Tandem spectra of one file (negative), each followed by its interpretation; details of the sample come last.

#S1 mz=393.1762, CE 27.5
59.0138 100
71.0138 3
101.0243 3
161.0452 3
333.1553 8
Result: Ion formula probably C17H29O10-. (p = 0.73).
Assigned peaks: 59.0138 C2H3O2- | 333.1553 C15H25O8-

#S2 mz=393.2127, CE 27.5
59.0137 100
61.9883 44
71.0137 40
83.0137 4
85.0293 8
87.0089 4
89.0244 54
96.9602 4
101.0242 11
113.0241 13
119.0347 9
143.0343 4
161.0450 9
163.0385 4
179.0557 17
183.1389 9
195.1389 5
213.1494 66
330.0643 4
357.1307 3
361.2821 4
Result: Ion formula probably C18H33O9-. (p = 0.81).
Assigned peaks: 59.0137 C2H3O2- | 71.0137 C3H3O2- | 83.0137 C4H3O2- | 85.0293 C4H5O2- | 89.0244 C3H5O3- | 101.0242 C4H5O3- | 113.0241 C5H5O3- | 119.0347 C4H7O4- | 143.0343 C6H7O4- | 161.0450 C6H9O5- | 179.0557 C6H11O6- | 183.1389 C11H19O2- | 195.1389 C12H19O2- | 213.1494 C12H21O3-

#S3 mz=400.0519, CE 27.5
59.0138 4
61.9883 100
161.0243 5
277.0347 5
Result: Ion formula probably C15H14NO12-. (p = 0.57).
Assigned peaks: 161.0243 C9H5O3-

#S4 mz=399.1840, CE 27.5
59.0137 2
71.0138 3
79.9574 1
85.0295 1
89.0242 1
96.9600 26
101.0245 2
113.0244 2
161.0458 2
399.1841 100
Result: Likely formula C20H32O6S ([M-H]-, ion C20H31O6S-). (p = 0.78).
Assigned peaks: 59.0137 C2H3O2- | 71.0138 C3H3O2- | 85.0295 C4H5O2- | 89.0242 C3H5O3- | 96.9600 HO4S- | 101.0245 C4H5O3- | 113.0244 C5H5O3- | 161.0458 C6H9O5- | 399.1841 precursor
Structure candidates for C20H32O6S [M-H]-, most likely first: CC1C(OS(=O)(=O)O)CCC2(C)C1CCC1(C)C(C3CCC(=O)O3)CCC12 (0.12) | CC1(CCOS(=O)(=O)O)CCC2C(=CCC3C(C)(C(=O)O)CCCC23C)C1 (0.04) | something else (0.84)

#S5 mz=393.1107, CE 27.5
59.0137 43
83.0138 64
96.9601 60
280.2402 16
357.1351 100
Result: Mass differences fit HCl to 357.1351. By mass alone: 83.0138 C4H3O2-, 59.0137 C2H3O2-.

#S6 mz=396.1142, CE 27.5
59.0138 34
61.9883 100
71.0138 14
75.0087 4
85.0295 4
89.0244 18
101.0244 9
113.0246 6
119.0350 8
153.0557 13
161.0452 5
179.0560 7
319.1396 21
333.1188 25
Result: Tentative formulas, best first: C14H22NO12- 0.71. Assuming C14H22NO12-: fragments: 179.0560 C6H11O6-, 161.0452 C6H9O5-, 153.0557 C8H9O3-, 119.0350 C4H7O4-, 113.0246 C5H5O3-, 101.0244 C4H5O3-, 89.0244 C3H5O3-, 85.0295 C4H5O2-, 75.0087 C2H3O3-, 71.0138 C3H3O2-, 59.0138 C2H3O2-.

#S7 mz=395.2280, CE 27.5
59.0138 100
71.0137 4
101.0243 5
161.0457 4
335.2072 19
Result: Likely formula C16H32O7 ([M+CH3COO]-, ion C18H35O9-). (p = 0.72).
Assigned peaks: 59.0138 C2H3O2- | 71.0137 C3H3O2- | 101.0243 C4H5O3- | 335.2072 C16H31O7-

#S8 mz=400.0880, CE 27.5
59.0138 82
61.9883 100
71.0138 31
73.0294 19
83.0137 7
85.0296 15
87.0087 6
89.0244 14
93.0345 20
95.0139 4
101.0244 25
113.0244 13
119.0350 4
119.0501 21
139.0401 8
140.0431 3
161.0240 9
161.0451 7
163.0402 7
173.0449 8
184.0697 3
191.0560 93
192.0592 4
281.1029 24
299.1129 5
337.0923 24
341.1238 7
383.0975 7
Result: By mass alone: 139.0401 C7H7O3-, 119.0501 C8H7O-, 113.0244 C5H5O3-, 101.0244 C4H5O3-, 93.0345 C6H5O-, 89.0244 C3H5O3-, 87.0087 C3H3O3-, 85.0296 C4H5O2-, 83.0137 C4H3O2-, 73.0294 C3H5O2-, 71.0138 C3H3O2-, 59.0138 C2H3O2-.

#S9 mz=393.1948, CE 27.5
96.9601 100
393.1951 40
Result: Ion formula probably C18H33O7S-. (p = 0.53).
Assigned peaks: 96.9601 HO4S- | 393.1951 precursor

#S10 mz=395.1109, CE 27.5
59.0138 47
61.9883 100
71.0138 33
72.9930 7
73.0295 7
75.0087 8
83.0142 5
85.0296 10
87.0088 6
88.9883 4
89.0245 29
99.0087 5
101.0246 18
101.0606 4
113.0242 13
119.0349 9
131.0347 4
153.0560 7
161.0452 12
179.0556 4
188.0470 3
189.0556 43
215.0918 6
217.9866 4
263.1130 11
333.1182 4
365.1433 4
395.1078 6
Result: Tentative formulas, best first: C17H19N2O9- 0.09. By mass alone: 153.0560 C8H9O3-, 113.0242 C5H5O3-, 101.0246 C4H5O3-, 89.0245 C3H5O3-, 87.0088 C3H3O3-, 85.0296 C4H5O2-, 83.0142 C4H3O2-, 75.0087 C2H3O3-, 73.0295 C3H5O2-, 72.9930 C2HO3-, 71.0138 C3H3O2-, 59.0138 C2H3O2-.

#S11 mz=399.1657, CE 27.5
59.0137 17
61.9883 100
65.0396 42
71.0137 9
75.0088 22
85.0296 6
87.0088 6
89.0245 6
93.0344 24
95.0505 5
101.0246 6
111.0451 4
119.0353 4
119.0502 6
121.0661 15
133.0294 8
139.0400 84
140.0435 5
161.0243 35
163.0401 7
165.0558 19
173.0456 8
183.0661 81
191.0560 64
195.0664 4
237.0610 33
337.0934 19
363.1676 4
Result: By mass alone: 139.0400 C7H7O3-, 121.0661 C8H9O-, 101.0246 C4H5O3-, 93.0344 C6H5O-, 89.0245 C3H5O3-, 87.0088 C3H3O3-, 85.0296 C4H5O2-, 75.0088 C2H3O3-, 71.0137 C3H3O2-, 65.0396 C5H5-, 59.0137 C2H3O2-.

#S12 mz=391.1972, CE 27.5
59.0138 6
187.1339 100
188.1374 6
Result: Ion formula probably C18H31O9-. (p = 0.85).
Assigned peaks: 59.0138 C2H3O2- | 187.1339 C10H19O3-

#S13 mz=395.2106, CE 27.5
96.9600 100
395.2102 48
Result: Ion formula probably C18H35O7S-. (p = 0.67).
Assigned peaks: 96.9600 HO4S- | 395.2102 precursor
Structure candidates for C18H36O7S [M-H]-, most likely first: 10-hydroxy-9-sulfooxyoctadecanoic acid, CCCCCCCCC(O)C(CCCCCCCC(=O)O)OS(=O)(=O)O (0.09) | 9-hydroxy-10-sulfooxyoctadecanoic acid, CCCCCCCCC(OS(=O)(=O)O)C(O)CCCCCCCC(=O)O (0.07) | something else (0.84)

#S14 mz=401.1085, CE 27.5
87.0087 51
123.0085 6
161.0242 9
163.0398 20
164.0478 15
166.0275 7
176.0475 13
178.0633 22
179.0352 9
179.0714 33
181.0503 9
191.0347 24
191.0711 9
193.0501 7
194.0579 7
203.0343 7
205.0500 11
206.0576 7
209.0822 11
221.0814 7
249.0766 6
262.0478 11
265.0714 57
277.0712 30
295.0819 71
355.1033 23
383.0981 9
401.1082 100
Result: Ion formula C17H21O11-; adduct and structure open. (p = 0.98).
Assigned peaks: 87.0087 C3H3O3- | 161.0242 C9H5O3- | 163.0398 C9H7O3- | 164.0478 C9H8O3-• | 166.0275 C8H6O4-• | 176.0475 C10H8O3-• | 178.0633 C10H10O3-• | 179.0352 C9H7O4- | 179.0714 C10H11O3- | 181.0503 C9H9O4- | 191.0347 C10H7O4- | 191.0711 C11H11O3- | 209.0822 C11H13O4- | 249.0766 C13H13O5- | 265.0714 C13H13O6- | 355.1033 C16H19O9- | 383.0981 C17H19O10- | 401.1082 precursor

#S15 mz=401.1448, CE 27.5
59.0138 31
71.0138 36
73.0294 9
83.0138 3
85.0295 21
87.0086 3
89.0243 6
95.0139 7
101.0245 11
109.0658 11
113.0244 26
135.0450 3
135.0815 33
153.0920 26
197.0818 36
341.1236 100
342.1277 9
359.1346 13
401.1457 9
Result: Ion formula C18H25O10-; adduct and structure open. (p = 1.00).
Assigned peaks: 59.0138 C2H3O2- | 71.0138 C3H3O2- | 73.0294 C3H5O2- | 85.0295 C4H5O2- | 89.0243 C3H5O3- | 95.0139 C5H3O2- | 101.0245 C4H5O3- | 109.0658 C7H9O- | 113.0244 C5H5O3- | 135.0815 C9H11O- | 153.0920 C9H13O2- | 197.0818 C10H13O4- | 359.1346 C16H23O9- | 401.1457 precursor

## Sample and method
Source given for the study: Forsythia viridissima
Acquired on: Q Exactive
Title: Reference metabolome of Forsythia viridissima, several tissues, redundant spectra removed
